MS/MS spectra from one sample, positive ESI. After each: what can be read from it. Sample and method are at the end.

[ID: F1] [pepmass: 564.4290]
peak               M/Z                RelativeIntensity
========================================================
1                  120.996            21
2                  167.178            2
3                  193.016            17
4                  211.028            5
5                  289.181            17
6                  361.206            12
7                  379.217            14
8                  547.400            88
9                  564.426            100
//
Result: [M+NH4]+ of C30H58O6S; a weak lead is Propanoic acid, 3,3'-sulfonylbis-, didodecyl ester, CCCCCCCCCCCCOC(=O)CCS(=O)(=O)CCC(=O)OCCCCCCCCCCCC or something close to it. It comes off at 5.9 min.
Possible structures for C30H58O6S [M+NH4]+ (probability): 0.61 Propanoic acid, 3,3'-sulfonylbis-, didodecyl ester, CCCCCCCCCCCCOC(=O)CCS(=O)(=O)CCC(=O)OCCCCCCCCCCCC; 0.39 not listed
Peak formulas, by exact mass: 564.426 C30H62NO6S+ (precursor); 547.400 C30H59O6S+; 289.181 C15H29O3S+; 211.028 C6H11O6S+; 193.016 C6H9O5S+

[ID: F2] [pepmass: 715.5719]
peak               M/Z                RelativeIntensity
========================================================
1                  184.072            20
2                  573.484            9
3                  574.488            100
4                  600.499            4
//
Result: Tentatively the lipid SM 35:2;O2 (C40H79N2O6P, [M+H]+). It comes off at 5.9 min.
Peak formulas, by exact mass: 184.072 C5H15NO4P+

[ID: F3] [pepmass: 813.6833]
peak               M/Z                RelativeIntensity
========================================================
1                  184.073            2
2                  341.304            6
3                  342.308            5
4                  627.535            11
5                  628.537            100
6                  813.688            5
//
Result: Best ion formula, uncertain: C47H94N2O6P+. It comes off at 5.9 min.

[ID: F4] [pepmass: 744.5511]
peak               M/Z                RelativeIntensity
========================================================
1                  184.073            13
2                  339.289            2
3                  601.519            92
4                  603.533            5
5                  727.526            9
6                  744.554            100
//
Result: Best ion formula, uncertain: C41H79NO8P+. It comes off at 6.0 min.
Peak formulas, by exact mass: 744.554 C41H79NO8P+ (precursor); 727.526 C41H76O8P+; 603.533 C39H71O4+; 601.519 C39H69O4+; 184.073 C5H15NO4P+

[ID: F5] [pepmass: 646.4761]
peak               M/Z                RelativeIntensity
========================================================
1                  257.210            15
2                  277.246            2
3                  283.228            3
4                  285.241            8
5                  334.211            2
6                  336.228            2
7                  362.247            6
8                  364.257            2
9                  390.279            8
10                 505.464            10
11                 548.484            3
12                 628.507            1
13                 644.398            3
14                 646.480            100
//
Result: Best ion formula, uncertain: C35H69NO7P+. A better scan would help confirm this. It comes off at 6.0 min.
Peak formulas, by exact mass: 646.480 C35H69NO7P+ (precursor); 362.247 C18H37NO4P+; 336.228 C16H35NO4P+; 285.241 C17H33O3+; 283.228 C17H31O3+; 257.210 C15H29O3+

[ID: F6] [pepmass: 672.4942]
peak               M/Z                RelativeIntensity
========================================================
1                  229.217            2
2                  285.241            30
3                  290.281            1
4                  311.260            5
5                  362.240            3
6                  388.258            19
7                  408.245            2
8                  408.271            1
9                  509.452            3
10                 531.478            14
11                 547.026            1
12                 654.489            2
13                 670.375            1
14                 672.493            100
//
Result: Ion C37H71NO7P+, likely [M+H]+ of C37H70NO7P; structure open. A better scan would help confirm this. It comes off at 6.1 min.
Peak formulas, by exact mass: 672.493 C37H71NO7P+ (precursor); 531.478 C35H63O3+; 311.260 C22H33N+•; 285.241 C17H33O3+; 229.217 C14H29O2+

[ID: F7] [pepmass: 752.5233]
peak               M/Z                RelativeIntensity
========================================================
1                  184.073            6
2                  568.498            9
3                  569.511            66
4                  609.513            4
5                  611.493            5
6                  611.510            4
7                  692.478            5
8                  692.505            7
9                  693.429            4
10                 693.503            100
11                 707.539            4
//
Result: Best ion formula, uncertain: C42H75NO8P+. A better scan would help confirm this. It comes off at 6.1 min.

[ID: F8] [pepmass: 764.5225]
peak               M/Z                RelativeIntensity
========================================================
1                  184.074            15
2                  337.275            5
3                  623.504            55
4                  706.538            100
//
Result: Best ion formula, uncertain: C43H75NO8P+. It comes off at 6.1 min.

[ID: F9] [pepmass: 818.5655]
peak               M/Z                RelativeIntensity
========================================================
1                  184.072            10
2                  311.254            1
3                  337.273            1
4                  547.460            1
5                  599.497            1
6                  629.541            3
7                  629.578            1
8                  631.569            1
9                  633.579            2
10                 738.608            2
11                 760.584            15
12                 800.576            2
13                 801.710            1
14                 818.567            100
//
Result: Best ion formula, uncertain: C47H81NO8P+. A better scan would help confirm this. It comes off at 6.1 min.

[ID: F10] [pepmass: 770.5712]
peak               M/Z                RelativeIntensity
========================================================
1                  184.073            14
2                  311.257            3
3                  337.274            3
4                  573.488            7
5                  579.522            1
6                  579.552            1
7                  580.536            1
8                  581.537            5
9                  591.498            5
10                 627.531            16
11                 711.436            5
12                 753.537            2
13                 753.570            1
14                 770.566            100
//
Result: Best ion formula, uncertain: C43H81NO8P+. A better scan would help confirm this. It comes off at 6.3 min.
Peak formulas, by exact mass: 770.566 C43H81NO8P+ (precursor); 753.537 C43H78O8P+; 627.531 C41H71O4+; 591.498 C37H67O5+; 579.552 C41H71O+; 573.488 C37H65O4+; 337.274 C21H37O3+; 311.257 C19H35O3+; 184.073 C5H15NO4P+

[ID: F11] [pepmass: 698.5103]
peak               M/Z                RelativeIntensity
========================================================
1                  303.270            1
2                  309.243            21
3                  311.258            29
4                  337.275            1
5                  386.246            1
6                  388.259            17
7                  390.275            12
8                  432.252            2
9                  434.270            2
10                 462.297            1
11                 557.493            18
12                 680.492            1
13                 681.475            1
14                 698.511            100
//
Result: Tentatively the lipid PE O-34:4 (C39H72NO7P, [M+H]+). It comes off at 6.3 min.
Peak formulas, by exact mass: 698.511 C39H73NO7P+ (precursor); 557.493 C37H65O3+; 432.252 C21H39NO6P+; 390.275 C20H41NO4P+; 388.259 C20H39NO4P+; 311.258 C19H35O3+; 309.243 C19H33O3+

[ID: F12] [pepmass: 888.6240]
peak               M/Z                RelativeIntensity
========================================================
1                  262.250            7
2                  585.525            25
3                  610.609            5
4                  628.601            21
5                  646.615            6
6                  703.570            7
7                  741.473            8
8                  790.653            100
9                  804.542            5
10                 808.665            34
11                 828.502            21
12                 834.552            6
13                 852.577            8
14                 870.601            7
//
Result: Tentatively the lipid SHexCer 42:3;O2 (C48H89NO11S, [M+H]+). It comes off at 6.4 min.
Peak formulas, by exact mass: 808.665 C48H90NO8+; 804.542 C46H78NO8S+; 790.653 C48H88NO7+; 646.615 C42H80NO3+; 628.601 C42H78NO2+; 610.609 C39H80NO3+

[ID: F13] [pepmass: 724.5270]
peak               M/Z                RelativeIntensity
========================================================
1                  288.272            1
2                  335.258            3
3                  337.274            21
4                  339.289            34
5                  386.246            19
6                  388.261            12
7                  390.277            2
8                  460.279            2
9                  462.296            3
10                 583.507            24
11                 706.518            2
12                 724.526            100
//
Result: Tentatively the lipid PE O-36:5 (C41H74NO7P, [M+H]+). It comes off at 6.5 min.
Peak formulas, by exact mass: 724.526 C41H75NO7P+ (precursor); 706.518 C41H73NO6P+; 583.507 C39H67O3+; 462.296 C23H45NO6P+; 460.279 C23H43NO6P+; 339.289 C21H39O3+; 337.274 C21H37O3+; 335.258 C21H35O3+

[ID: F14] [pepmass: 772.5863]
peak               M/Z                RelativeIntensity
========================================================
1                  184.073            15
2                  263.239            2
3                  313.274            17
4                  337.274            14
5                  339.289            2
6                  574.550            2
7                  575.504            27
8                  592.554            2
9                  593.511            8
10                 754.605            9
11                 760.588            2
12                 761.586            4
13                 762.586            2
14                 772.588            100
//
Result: Best ion formula, uncertain: C43H83NO8P+. A better scan would help confirm this. It comes off at 6.8 min.
Peak formulas, by exact mass: 772.588 C43H83NO8P+ (precursor); 593.511 C37H69O5+; 575.504 C37H67O4+; 339.289 C21H39O3+; 337.274 C21H37O3+; 313.274 C19H37O3+; 184.073 C5H15NO4P+

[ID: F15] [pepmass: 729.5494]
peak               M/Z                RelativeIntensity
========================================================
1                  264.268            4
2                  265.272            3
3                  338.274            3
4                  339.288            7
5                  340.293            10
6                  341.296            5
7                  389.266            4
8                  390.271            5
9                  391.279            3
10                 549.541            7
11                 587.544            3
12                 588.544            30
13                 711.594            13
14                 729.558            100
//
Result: Best ion formula, uncertain: C40H78N2O7P+. This ion alone may not settle the call. It comes off at 7.0 min.

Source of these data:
Source: Mus musculus
Study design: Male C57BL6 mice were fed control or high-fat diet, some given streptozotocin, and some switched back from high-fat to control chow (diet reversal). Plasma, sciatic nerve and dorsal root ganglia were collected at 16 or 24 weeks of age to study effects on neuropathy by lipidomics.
Strain: C57BL/6
Time: 16 weeks of age
Material: sciatic nerve
Treatment: high-fat diet plus streptozotocin
Study: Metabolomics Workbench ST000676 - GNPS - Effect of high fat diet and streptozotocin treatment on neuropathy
